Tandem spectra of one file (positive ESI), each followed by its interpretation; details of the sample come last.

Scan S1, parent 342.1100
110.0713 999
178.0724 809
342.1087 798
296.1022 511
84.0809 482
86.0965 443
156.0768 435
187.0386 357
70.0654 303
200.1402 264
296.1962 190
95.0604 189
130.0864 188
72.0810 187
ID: Ion C17H16N3O5+, likely [M+H]+ of C17H15N3O5; structure open. Retention time: 92 s.
Assigned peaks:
342.1087: C17H16N3O5+ (precursor)
296.1022: C16H14N3O3+ loss of CH2O2
187.0386: C11H7O3+ loss of C6H9N3O2
178.0724: C9H10N2O2+•
156.0768: C6H10N3O2+ loss of C11H6O3
110.0713: C5H8N3+
95.0604: C5H7N2+
84.0809: C5H10N+
70.0654: C4H8N+

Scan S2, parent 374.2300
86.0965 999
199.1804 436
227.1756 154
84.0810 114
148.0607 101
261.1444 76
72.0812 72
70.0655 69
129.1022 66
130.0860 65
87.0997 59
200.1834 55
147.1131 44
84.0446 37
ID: Tentatively Ile-Ile-Glu, CCC(C)C(N)C(=O)NC(C(=O)NC(CCC(=O)O)C(=O)O)C(C)CC or a related isomer (C17H31N3O6, [M+H]+). Retention time: 94 s.
Assigned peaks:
261.1444: C11H21N2O5+ loss of C6H11NO
227.1756: C12H23N2O2+ loss of C5H9NO4
199.1804: C11H23N2O+ loss of C6H9NO5
148.0607: C5H10NO4+
147.1131: C6H15N2O2+
130.0860: C6H12NO2+
129.1022: C6H13N2O+
86.0965: C5H12N+
84.0810: C5H10N+
72.0812: C4H10N+
70.0655: C4H8N+
Candidates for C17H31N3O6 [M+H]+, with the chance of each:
0.16 Ile-Ile-Glu, CCC(C)C(N)C(=O)NC(C(=O)NC(CCC(=O)O)C(=O)O)C(C)CC
0.10 Leu-Leu-Glu, CC(C)CC(N)C(=O)NC(CC(C)C)C(=O)NC(CCC(=O)O)C(=O)O
0.07 Ile-Leu-Glu, CCC(C)C(N)C(=O)NC(CC(C)C)C(=O)NC(CCC(=O)O)C(=O)O
0.05 Leu-Ile-Glu, CCC(C)C(NC(=O)C(N)CC(C)C)C(=O)NC(CCC(=O)O)C(=O)O
0.62 other

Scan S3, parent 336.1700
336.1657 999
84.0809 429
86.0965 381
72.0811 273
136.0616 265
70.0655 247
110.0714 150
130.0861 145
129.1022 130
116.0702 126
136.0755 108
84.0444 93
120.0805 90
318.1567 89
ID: Fragments with one fitting formula: 120.0805 C8H10N+, 116.0702 C5H10NO2+, 86.0965 C5H12N+, 84.0809 C5H10N+, 84.0444 C4H6NO+, 72.0811 C4H10N+, 70.0655 C4H8N+. Retention time: 95 s.

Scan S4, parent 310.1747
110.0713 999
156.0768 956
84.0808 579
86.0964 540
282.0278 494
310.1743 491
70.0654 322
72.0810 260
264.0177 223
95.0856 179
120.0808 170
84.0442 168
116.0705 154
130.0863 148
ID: Ion formula probably C15H24N3O4+. The call may need more than this one scan. Retention time: 95 s.
Assigned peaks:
310.1743: C15H24N3O4+ (precursor)
156.0768: C6H10N3O2+ loss of C9H14O2
130.0863: C6H12NO2+ loss of C9H12N2O2
120.0808: C8H10N+ loss of C7H14N2O4
116.0705: C5H10NO2+ loss of C10H14N2O2
110.0713: C5H8N3+
95.0856: C7H11+
86.0964: C5H12N+
84.0808: C5H10N+
84.0442: C4H6NO+
72.0810: C4H10N+
70.0654: C4H8N+
Candidates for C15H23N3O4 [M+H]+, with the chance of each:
0.41 Pro-Pro-Pro, O=C(O)C1CCCN1C(=O)C1CCCN1C(=O)C1CCCN1
0.59 other

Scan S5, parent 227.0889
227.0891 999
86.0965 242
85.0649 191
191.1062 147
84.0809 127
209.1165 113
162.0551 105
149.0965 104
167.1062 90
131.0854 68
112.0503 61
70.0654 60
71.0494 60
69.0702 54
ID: Fragments with one fitting formula: 84.0809 C5H10N+, 70.0654 C4H8N+, 69.0702 C5H9+. Retention time: 96 s.

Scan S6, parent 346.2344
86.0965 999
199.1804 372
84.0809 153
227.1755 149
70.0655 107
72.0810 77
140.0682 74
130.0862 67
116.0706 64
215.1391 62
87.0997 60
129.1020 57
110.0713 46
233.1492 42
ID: Tentatively Leu-Leu-Thr, CC(C)CC(N)C(=O)NC(CC(C)C)C(=O)NC(C(=O)O)C(C)O or a related isomer (C16H31N3O5, [M+H]+). Likely class: Polypeptides. Retention time: 96 s.
Assigned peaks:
233.1492: C10H21N2O4+ loss of C6H11NO
227.1755: C12H23N2O2+ loss of C4H9NO3
215.1391: C10H19N2O3+ loss of C6H13NO2
199.1804: C11H23N2O+ loss of C5H9NO4
130.0862: C6H12NO2+
129.1020: C6H13N2O+
116.0706: C5H10NO2+
110.0713: C5H8N3+
86.0965: C5H12N+
84.0809: C5H10N+
72.0810: C4H10N+
70.0655: C4H8N+

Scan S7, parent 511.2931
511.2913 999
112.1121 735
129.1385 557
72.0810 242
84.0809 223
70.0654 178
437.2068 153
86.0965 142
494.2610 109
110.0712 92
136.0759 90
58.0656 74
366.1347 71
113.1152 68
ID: Ion formula probably C28H39N4O5+. Retention time: 97 s.
Assigned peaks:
511.2913: C28H39N4O5+ (precursor)
437.2068: C25H29N2O5+ loss of C3H10N2
366.1347: C21H20NO5+ loss of C7H19N3
136.0759: C8H10NO+
129.1385: C7H17N2+
112.1121: C7H14N+
110.0712: C5H8N3+
86.0965: C5H12N+
84.0809: C5H10N+
72.0810: C4H10N+
70.0654: C4H8N+
58.0656: C3H8N+

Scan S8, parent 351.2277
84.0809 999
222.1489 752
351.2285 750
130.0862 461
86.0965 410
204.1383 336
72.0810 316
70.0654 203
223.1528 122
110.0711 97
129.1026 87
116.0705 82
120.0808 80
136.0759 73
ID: Ion formula probably C19H31N2O4+. This scan alone may not settle the call. Retention time: 97 s.
Assigned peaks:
351.2285: C19H31N2O4+ (precursor)
222.1489: C13H20NO2+ loss of C6H11NO2
204.1383: C13H18NO+ loss of C6H13NO3
136.0759: C8H10NO+
130.0862: C6H12NO2+
129.1026: C6H13N2O+
120.0808: C8H10N+
116.0705: C5H10NO2+
86.0965: C5H12N+
84.0809: C5H10N+
72.0810: C4H10N+
70.0654: C4H8N+

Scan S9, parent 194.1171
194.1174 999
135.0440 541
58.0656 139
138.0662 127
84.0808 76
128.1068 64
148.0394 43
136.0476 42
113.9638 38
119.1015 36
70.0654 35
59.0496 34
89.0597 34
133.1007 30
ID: Ion C11H16NO2+, likely [M+H]+ of C11H15NO2; structure open. Retention time: 97 s.
Assigned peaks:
194.1174: C11H16NO2+ (precursor)
135.0440: C8H7O2+ loss of C3H9N
128.1068: C7H14NO+ loss of C4H2O
84.0808: C5H10N+ loss of C6H6O2
70.0654: C4H8N+ loss of C7H8O2
59.0496: C3H7O+ loss of C8H9NO
58.0656: C3H8N+ loss of C8H8O2

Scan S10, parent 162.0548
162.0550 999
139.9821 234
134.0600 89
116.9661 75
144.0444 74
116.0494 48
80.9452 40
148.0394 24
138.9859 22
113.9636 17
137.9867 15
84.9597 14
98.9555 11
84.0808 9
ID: Ion C9H8NO2+, likely [M+H]+ of C9H7NO2; structure open. Retention time: 98 s.

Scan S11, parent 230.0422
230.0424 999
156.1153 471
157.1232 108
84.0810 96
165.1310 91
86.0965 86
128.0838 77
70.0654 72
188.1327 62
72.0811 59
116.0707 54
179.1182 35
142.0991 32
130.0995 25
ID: Ion formula C10H9NNaO4+; adduct and structure open. Another ion of the same compound would help confirm this. Retention time: 98 s.

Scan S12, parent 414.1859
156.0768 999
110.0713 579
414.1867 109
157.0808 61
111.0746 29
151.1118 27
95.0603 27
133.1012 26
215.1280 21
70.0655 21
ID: Formula candidates: C18H28N3O8+, score 0.22. Retention time: 99 s.

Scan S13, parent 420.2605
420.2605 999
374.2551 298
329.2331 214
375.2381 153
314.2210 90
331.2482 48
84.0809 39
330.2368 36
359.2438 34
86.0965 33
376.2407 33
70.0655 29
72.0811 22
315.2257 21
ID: Ion formula probably C20H38NO8+. The call may need more than this one scan. Retention time: 99 s.
Assigned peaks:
420.2605: C20H38NO8+ (precursor)
375.2381: C19H35O7+ loss of CH3NO
374.2551: C19H36NO6+ loss of CH2O2
359.2438: C19H35O6+ loss of CH3NO2
331.2482: C18H35O5+ loss of C2H3NO3
329.2331: C18H33O5+ loss of C2H5NO3

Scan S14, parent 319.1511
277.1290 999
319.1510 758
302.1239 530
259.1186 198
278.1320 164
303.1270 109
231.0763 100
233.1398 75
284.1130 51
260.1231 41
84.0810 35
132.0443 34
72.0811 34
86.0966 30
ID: Ion formula probably C14H19N6O3+. This scan alone may not settle the call. Retention time: 99 s.
Assigned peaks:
319.1510: C14H19N6O3+ (precursor)
302.1239: C14H16N5O3+ loss of NH3
284.1130: C14H14N5O2+ loss of H2O + NH3
277.1290: C13H17N4O3+ loss of CH2N2
259.1186: C13H15N4O2+ loss of CH4N2O
233.1398: C12H17N4O+ loss of C2H2N2O2
231.0763: C12H11N2O3+ loss of C2H8N4

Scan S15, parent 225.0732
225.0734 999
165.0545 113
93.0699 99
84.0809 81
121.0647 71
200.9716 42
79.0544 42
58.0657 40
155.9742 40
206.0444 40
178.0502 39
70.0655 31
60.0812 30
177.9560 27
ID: Ion formula probably C6H13N2O7+. Possibly formed in the source. Retention time: 100 s.

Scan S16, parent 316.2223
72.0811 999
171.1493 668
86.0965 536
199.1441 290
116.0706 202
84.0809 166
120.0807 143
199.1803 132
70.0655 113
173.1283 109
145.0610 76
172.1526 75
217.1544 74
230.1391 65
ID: Tentatively CC(C)C(N)C(=O)NC(C(=O)NC(C(=O)O)C(C)C)C(C)C or a related isomer (C15H29N3O4, [M+H]+). Retention time: 101 s.
Assigned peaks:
230.1391: C11H20NO4+ loss of C4H10N2
217.1544: C10H21N2O3+ loss of C5H9NO
199.1803: C11H23N2O+ loss of C4H7NO3
199.1441: C10H19N2O2+ loss of C5H11NO2
173.1283: C8H17N2O2+ loss of C7H13NO2
171.1493: C9H19N2O+ loss of C6H11NO3
145.0610: C5H9N2O3+ loss of C10H21NO
120.0807: C8H10N+ loss of C7H20N2O4
116.0706: C5H10NO2+
86.0965: C5H12N+
84.0809: C5H10N+
72.0811: C4H10N+
70.0655: C4H8N+
Candidates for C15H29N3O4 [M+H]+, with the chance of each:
0.69 CC(C)C(N)C(=O)NC(C(=O)NC(C(=O)O)C(C)C)C(C)C
0.31 other

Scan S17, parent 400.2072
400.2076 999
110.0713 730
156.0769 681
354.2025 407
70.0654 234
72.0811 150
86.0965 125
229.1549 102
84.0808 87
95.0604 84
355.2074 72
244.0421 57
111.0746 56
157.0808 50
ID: Ion formula probably C18H30N3O7+. This scan alone may not settle the call. Retention time: 102 s.
Assigned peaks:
400.2076: C18H30N3O7+ (precursor)
354.2025: C17H28N3O5+ loss of CH2O2
229.1549: C11H21N2O3+ loss of C7H9NO4
156.0769: C6H10N3O2+
110.0713: C5H8N3+
95.0604: C5H7N2+
86.0965: C5H12N+
84.0808: C5H10N+
72.0811: C4H10N+
70.0654: C4H8N+

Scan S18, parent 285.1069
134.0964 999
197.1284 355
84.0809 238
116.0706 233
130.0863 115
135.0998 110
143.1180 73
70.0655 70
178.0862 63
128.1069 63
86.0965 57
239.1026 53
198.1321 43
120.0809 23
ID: Formula candidates: C12H17N2O6+, score 0.68. Top candidate: [M+H]+ of C12H16N2O6. If C12H17N2O6+: main product ions: 239.1026 C11H15N2O4+, 197.1284 C10H17N2O2+, 178.0862 C10H12NO2+, 134.0964 C9H12N+, 130.0863 C6H12NO2+, 128.1069 C7H14NO+, 116.0706 C5H10NO2+, 86.0965 C5H12N+, 84.0809 C5H10N+, 70.0655 C4H8N+. Retention time: 103 s.

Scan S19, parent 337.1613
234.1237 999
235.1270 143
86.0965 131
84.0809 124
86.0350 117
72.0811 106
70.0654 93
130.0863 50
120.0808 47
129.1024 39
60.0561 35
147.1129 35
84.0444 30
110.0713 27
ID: Reads as metal adduct ion. Retention time: 103 s.

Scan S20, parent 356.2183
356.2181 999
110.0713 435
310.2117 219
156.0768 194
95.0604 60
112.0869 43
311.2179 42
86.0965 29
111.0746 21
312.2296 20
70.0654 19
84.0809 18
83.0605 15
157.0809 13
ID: Ion C17H30N3O5+, likely [M+H]+ of C17H29N3O5; structure open. Likely class: Carboxylic acids and derivatives. Retention time: 103 s.
Assigned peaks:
356.2181: C17H30N3O5+ (precursor)
312.2296: C16H30N3O3+ loss of CO2
310.2117: C16H28N3O3+ loss of CH2O2
156.0768: C6H10N3O2+
112.0869: C5H10N3+
110.0713: C5H8N3+
95.0604: C5H7N2+
86.0965: C5H12N+
84.0809: C5H10N+
70.0654: C4H8N+

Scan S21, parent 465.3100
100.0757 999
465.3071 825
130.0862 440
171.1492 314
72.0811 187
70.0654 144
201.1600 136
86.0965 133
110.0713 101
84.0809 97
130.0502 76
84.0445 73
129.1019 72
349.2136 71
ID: Ion C24H41N4O5+, likely [M+H]+ of C24H40N4O5; structure open. Retention time: 103 s.
Assigned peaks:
465.3071: C24H41N4O5+ (precursor)
349.2136: C19H29N2O4+ loss of C5H12N2O
201.1600: C10H21N2O2+
171.1492: C9H19N2O+
130.0862: C6H12NO2+
130.0502: C5H8NO3+
129.1019: C6H13N2O+
110.0713: C5H8N3+
100.0757: C5H10NO+
86.0965: C5H12N+
84.0809: C5H10N+
84.0445: C4H6NO+
72.0811: C4H10N+
70.0654: C4H8N+
Candidates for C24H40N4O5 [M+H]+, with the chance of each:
0.11 CC(=O)NCCCNCCCCN(CCCNC(=O)C(C)O)C(=O)CCc1ccc(O)cc1 (in silico)
0.89 other

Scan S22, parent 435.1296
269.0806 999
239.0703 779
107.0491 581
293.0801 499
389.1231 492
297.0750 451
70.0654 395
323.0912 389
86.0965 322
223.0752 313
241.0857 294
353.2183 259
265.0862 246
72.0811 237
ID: Precursor loses CH2O2 to 389.1231. Fragments with one fitting formula: 86.0965 C5H12N+, 72.0811 C4H10N+, 70.0654 C4H8N+. Formula candidates: C22H19N4O6+, score 0.44. Retention time: 105 s.

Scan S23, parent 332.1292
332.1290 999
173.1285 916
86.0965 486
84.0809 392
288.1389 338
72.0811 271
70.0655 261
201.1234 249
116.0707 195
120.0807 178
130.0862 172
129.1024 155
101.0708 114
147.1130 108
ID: Precursor loses CO2 to 288.1389. Fragments with one fitting formula: 120.0807 C8H10N+, 116.0707 C5H10NO2+, 101.0708 C4H9N2O+, 86.0965 C5H12N+, 84.0809 C5H10N+, 72.0811 C4H10N+, 70.0655 C4H8N+. Retention time: 105 s.

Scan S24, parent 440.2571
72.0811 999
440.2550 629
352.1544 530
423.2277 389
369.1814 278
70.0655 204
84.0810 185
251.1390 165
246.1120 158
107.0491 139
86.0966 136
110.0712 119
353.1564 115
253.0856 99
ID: Ion formula probably C25H34N3O4+. The call may need more than this one scan. Retention time: 105 s.
Assigned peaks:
440.2550: C25H34N3O4+ (precursor)
423.2277: C25H31N2O4+ loss of NH3
369.1814: C21H25N2O4+ loss of C4H9N
352.1544: C21H22NO4+ loss of C4H12N2
253.0856: C16H13O3+ loss of C9H21N3O
251.1390: C13H19N2O3+ loss of C12H15NO
246.1120: C14H16NO3+ loss of C11H18N2O
110.0712: C5H8N3+
107.0491: C7H7O+
86.0966: C5H12N+
84.0810: C5H10N+
72.0811: C4H10N+
70.0655: C4H8N+
Candidates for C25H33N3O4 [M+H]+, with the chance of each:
0.13 COC(=O)C(Cc1ccccc1)NC(=O)C(CC(C)C)NC(=O)C(N)Cc1ccccc1
0.03 COC(=O)C(Cc1ccccc1)NC(=O)C(Cc1ccccc1)NC(=O)C(N)CC(C)C (in silico)
0.84 other

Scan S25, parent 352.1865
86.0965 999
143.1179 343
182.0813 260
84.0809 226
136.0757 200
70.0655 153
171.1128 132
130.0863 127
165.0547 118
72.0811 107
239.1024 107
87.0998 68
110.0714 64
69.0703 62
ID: Tentatively Gly-Ile-Tyr, CCC(C)C(NC(=O)CN)C(=O)NC(Cc1ccc(O)cc1)C(=O)O or a related isomer (C17H25N3O5, [M+H]+). Retention time: 105 s.
Assigned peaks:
239.1024: C11H15N2O4+ loss of C6H11NO
182.0813: C9H12NO3+ loss of C8H14N2O2
171.1128: C8H15N2O2+ loss of C9H11NO3
165.0547: C9H9O3+ loss of C8H17N3O2
143.1179: C7H15N2O+
136.0757: C8H10NO+
130.0863: C6H12NO2+
110.0714: C5H8N3+
86.0965: C5H12N+
84.0809: C5H10N+
72.0811: C4H10N+
70.0655: C4H8N+
69.0703: C5H9+
Candidates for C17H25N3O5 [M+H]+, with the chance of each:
0.07 Gly-Leu-Tyr, CC(C)CC(NC(=O)CN)C(=O)NC(Cc1ccc(O)cc1)C(=O)O
0.06 Gly-Ile-Tyr, CCC(C)C(NC(=O)CN)C(=O)NC(Cc1ccc(O)cc1)C(=O)O
0.06 Ile-Gly-Tyr, CCC(C)C(N)C(=O)NCC(=O)NC(Cc1ccc(O)cc1)C(=O)O
0.05 Leu-Gly-Tyr, CC(C)CC(N)C(=O)NCC(=O)NC(Cc1ccc(O)cc1)C(=O)O
0.76 other

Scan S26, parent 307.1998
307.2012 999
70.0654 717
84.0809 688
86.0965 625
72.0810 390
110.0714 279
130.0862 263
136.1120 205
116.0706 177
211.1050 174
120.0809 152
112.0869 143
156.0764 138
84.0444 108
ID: Ion C17H27N2O3+, likely [M+H]+ of C17H26N2O3; structure open. Retention time: 106 s.
Assigned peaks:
307.2012: C17H27N2O3+ (precursor)
136.1120: C9H14N+ loss of C8H13NO3
130.0862: C6H12NO2+ loss of C11H15NO
120.0809: C8H10N+ loss of C9H17NO3
116.0706: C5H10NO2+ loss of C12H17NO
86.0965: C5H12N+
84.0809: C5H10N+
84.0444: C4H6NO+
72.0810: C4H10N+
70.0654: C4H8N+
Candidates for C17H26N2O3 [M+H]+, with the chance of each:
0.09 CC(=O)NC(CCCCNCCCc1ccccc1)C(=O)O (in silico)
0.04 2-amino-6-[4-(4-methylphenyl)butanoylamino]hexanoic acid, Cc1ccc(CCCC(=O)NCCCCC(N)C(=O)O)cc1
0.87 other

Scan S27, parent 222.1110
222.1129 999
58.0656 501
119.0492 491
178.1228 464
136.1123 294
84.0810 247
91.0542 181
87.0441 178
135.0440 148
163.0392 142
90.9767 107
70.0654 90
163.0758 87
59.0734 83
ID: Ion formula probably C12H16NO3+. This scan alone may not settle the call. Retention time: 106 s.
Assigned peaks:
222.1129: C12H16NO3+ (precursor)
178.1228: C11H16NO+ loss of CO2
163.0758: C10H11O2+ loss of C2H5NO
163.0392: C9H7O3+ loss of C3H9N
136.1123: C9H14N+ loss of C3H2O3
135.0440: C8H7O2+ loss of C4H9NO
119.0492: C8H7O+ loss of C4H9NO2
91.0542: C7H7+ loss of C5H9NO3
87.0441: C4H7O2+ loss of C8H9NO
84.0810: C5H10N+ loss of C7H6O3
70.0654: C4H8N+ loss of C8H8O3
58.0656: C3H8N+ loss of C9H8O3

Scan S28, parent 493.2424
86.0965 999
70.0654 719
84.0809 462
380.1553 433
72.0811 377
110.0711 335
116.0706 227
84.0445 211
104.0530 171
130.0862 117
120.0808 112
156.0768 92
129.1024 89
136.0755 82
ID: Fragments with one fitting formula: 120.0808 C8H10N+, 116.0706 C5H10NO2+, 86.0965 C5H12N+, 84.0809 C5H10N+, 84.0445 C4H6NO+, 72.0811 C4H10N+, 70.0654 C4H8N+. Retention time: 106 s.

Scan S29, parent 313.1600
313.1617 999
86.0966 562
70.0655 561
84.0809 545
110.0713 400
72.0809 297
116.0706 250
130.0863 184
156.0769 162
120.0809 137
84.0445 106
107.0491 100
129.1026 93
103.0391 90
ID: Fragments with one fitting formula: 120.0809 C8H10N+, 116.0706 C5H10NO2+, 103.0391 C4H7O3+, 86.0966 C5H12N+, 84.0809 C5H10N+, 84.0445 C4H6NO+, 72.0809 C4H10N+, 70.0655 C4H8N+. Formula candidates: C11H25N2O8+, score 0.21. Retention time: 107 s.

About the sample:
Species: Mus musculus
Acquired on: Q Exactive
Preparation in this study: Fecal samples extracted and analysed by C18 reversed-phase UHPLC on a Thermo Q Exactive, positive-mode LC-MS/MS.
This injection: latitude and longitude as deposited: 42.06 N, 87.67 W; treatment: sleep disruption; method: C18 RP UHPLC, Q Exactive, positive mode; time: before sleep disruption; medium: regular chow diet; material: feces; strain: C57BL/6N
Title: ONR MouseStudy
Repository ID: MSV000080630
